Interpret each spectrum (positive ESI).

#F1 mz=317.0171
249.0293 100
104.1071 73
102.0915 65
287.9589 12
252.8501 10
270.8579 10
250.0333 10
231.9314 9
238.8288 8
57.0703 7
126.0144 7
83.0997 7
Formula candidates: C12H14ClN2O2S2+ (score 0.26, explains 66%). RT = 7.1 min

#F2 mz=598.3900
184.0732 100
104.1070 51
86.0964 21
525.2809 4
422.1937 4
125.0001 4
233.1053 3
Probably LPC 24:5, C32H56NO7P, as [M+H]+. RT = 6.7 min.
Annotated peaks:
- 86.0964: C5H12N+
- 104.1070: C5H14NO+
- 184.0732: C5H15NO4P+

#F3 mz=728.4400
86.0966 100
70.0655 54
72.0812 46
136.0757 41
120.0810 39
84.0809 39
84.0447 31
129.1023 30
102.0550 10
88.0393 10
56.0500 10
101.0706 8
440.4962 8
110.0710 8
Unknown. RT = 5.2 min

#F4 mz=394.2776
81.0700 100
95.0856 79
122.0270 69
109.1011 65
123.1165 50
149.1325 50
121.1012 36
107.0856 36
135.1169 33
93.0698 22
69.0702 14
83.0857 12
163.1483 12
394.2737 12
Tentatively S-geranylgeranyl-cysteine, CC(C)=CCCC(C)=CCCC(C)=CCCC(C)=CCSCC(N)C(=O)O (C23H39NO2S, [M+H]+). Likely class: Prenol lipids. RT = 6.4 min.
Annotated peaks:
- 69.0702: C5H9+
- 81.0700: C6H9+
- 83.0857: C6H11+
- 93.0698: C7H9+
- 95.0856: C7H11+
- 107.0856: C8H11+
- 109.1011: C8H13+
- 121.1012: C9H13+
- 122.0270: C3H8NO2S+
- 123.1165: C9H15+
- 135.1169: C10H15+
- 149.1325: C11H17+
- 163.1483: C12H19+
- 394.2737: C23H40NO2S+ (precursor)
Ranked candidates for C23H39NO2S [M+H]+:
- S-geranylgeranyl-cysteine, CC(C)=CCCC(C)=CCCC(C)=CCCC(C)=CCSCC(N)C(=O)O, p=0.58
- CC(C)=CCCC(C)=CCC(C=C(C)CCC=C(C)C)SCC(N)C(=O)O, p=0.06
- CC(C)=CCCC(C)=CCCC(C)=CCCC(C)=CCNC(CS)C(=O)O, p=0.05
- CC(C)=CCCC(C)=CCCC(C)=CCCC(C)=CCOC(=O)C(N)CS, p=0.03
- something else, p=0.28

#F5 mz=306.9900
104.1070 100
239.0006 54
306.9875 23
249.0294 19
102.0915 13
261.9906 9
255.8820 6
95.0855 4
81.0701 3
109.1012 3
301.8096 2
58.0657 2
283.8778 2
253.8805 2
Not annotated. RT = 6.9 min

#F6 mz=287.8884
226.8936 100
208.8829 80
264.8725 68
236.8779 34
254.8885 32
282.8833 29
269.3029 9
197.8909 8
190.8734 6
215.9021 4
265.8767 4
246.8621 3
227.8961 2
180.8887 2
Likely inorganic or metal-containing ion. RT = 6.5 min

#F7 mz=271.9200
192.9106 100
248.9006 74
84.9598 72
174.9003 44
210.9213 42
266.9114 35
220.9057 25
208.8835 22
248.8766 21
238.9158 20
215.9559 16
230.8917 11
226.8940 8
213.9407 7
Likely inorganic or metal-containing ion. RT = 6.3 min

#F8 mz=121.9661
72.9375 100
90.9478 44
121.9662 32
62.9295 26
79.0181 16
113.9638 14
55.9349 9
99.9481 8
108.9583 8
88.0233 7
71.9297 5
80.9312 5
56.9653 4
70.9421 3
Likely inorganic or metal-containing ion. RT = 5.5 min

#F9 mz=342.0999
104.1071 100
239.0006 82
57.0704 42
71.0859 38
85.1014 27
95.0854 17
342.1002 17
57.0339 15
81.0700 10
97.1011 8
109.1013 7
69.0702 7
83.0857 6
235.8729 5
Formula candidates: C18H17ClN3O2+ (score 0.54, explains 90%); C15H20NO6S+ (score 0.23, explains 90%); C17H17N3O3P+ (score 0.16, explains 90%). The first would be C18H16ClN3O2 as [M+H]+. Assuming C18H17ClN3O2+: fragments: 109.1013 C8H13+, 95.0854 C7H11+, 83.0857 C6H11+, 81.0700 C6H9+, 71.0859 C5H11+, 69.0702 C5H9+, 57.0704 C4H9+, 57.0339 C3H5O+. RT = 6.9 min

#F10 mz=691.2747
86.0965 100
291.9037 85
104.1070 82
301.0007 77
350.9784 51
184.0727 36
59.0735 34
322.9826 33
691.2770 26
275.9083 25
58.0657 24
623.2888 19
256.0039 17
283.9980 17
No annotation. RT = 6.9 min

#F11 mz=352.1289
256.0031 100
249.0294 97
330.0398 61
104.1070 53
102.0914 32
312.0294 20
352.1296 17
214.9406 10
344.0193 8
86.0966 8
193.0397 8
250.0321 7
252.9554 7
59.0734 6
No confident match or formula. RT = 6.9 min

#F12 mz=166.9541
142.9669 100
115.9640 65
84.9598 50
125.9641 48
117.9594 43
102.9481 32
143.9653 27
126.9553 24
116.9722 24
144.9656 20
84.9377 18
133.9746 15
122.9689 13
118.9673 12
Likely inorganic or metal-containing ion. RT = 6.7 min

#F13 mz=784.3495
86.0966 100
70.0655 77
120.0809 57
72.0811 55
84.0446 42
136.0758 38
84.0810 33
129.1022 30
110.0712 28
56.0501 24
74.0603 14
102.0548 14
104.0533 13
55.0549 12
Unknown. RT = 5.1 min

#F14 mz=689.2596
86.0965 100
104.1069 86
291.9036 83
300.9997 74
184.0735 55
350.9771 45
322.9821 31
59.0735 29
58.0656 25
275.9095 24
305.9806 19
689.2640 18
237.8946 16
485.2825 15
No confident match or formula. RT = 6.4 min

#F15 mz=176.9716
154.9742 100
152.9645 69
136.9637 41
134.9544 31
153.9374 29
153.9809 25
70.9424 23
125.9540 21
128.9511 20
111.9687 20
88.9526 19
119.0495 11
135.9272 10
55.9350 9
Likely inorganic or metal-containing ion. RT = 6.5 min

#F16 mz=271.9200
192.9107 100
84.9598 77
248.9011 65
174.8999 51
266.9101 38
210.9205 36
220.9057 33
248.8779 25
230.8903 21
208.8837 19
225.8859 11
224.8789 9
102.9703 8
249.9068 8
Likely inorganic or metal-containing ion. RT = 5.8 min

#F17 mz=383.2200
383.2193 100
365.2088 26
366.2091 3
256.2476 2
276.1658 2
Best ion formula, uncertain: C22H32NaO4+. RT = 5.7 min.
Annotated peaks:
- 365.2088: C22H30NaO3+ (loss of H2O)
- 383.2193: C22H32NaO4+ (precursor)

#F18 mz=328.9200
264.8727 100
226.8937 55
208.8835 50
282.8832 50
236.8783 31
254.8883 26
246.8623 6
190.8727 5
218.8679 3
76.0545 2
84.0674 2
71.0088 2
Likely inorganic or metal-containing ion. RT = 5.5 min

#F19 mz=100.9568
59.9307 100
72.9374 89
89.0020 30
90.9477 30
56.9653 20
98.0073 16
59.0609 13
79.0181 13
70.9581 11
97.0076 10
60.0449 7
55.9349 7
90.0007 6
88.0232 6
Likely inorganic or metal-containing ion. RT = 5.9 min

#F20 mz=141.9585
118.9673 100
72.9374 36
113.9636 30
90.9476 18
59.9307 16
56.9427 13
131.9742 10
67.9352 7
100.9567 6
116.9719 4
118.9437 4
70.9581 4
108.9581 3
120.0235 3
Likely inorganic or metal-containing ion. RT = 5.9 min

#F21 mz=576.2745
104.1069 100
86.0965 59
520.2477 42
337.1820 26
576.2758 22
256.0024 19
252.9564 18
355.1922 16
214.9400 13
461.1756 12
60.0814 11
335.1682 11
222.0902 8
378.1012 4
No confident match or formula. RT = 6.4 min

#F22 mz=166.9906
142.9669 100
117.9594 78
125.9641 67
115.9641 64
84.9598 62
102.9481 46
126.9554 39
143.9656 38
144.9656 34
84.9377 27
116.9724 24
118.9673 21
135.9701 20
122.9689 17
Likely inorganic or metal-containing ion. RT = 6.9 min

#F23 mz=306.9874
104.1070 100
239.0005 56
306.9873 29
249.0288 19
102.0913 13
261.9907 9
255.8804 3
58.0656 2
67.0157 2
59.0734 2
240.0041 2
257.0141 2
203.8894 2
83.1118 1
Unknown. RT = 6.0 min

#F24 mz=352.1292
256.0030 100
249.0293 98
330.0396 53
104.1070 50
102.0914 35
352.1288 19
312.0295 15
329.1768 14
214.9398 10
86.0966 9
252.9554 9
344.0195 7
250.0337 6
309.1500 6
Not annotated. RT = 6.2 min

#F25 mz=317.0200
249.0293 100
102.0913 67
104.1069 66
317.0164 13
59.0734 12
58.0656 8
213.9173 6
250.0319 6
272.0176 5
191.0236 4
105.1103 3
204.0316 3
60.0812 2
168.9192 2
No confident match or formula. RT = 6.0 min

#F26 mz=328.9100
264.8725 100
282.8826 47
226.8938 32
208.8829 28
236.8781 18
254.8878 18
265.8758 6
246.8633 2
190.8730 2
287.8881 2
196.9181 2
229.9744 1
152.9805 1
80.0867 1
Likely inorganic or metal-containing ion. RT = 6.1 min

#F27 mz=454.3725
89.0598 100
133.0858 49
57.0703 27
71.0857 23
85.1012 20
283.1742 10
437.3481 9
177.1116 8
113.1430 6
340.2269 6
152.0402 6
Tentatively CCCCCCCCCCCOCCOCCOCCOCCOCCOCCO or a related isomer (C23H48O7, [M+NH4]+). Likely class: Organooxygen compounds. RT = 6.7 min.
Annotated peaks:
- 57.0703: C4H9+
- 71.0857: C5H11+
- 85.1012: C6H13+
- 89.0598: C4H9O2+
- 133.0858: C6H13O3+
- 177.1116: C8H17O4+
- 283.1742: C12H27O7+ (loss of C11H25N)
- 437.3481: C23H49O7+ (loss of NH3)
Ranked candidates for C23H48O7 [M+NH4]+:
- CCCCCCCCCCCOCCOCCOCCOCCOCCOCCO, p=0.67
- something else, p=0.33

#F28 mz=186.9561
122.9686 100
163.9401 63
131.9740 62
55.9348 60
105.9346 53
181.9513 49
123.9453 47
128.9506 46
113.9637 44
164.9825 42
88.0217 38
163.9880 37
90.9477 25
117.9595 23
Likely inorganic or metal-containing ion. RT = 6.8 min

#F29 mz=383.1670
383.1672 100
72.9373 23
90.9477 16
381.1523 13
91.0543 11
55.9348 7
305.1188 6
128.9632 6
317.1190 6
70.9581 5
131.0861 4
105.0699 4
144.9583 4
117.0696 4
Unknown. RT = 6.7 min

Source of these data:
Organism or sample type: Mus musculus
Instrument: Q Exactive
Method: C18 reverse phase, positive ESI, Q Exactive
Extract: methanol-water (1:1)
Sex: female
Material: uterus
Dataset: ABX 3D Mouse Plates 17-21
Repository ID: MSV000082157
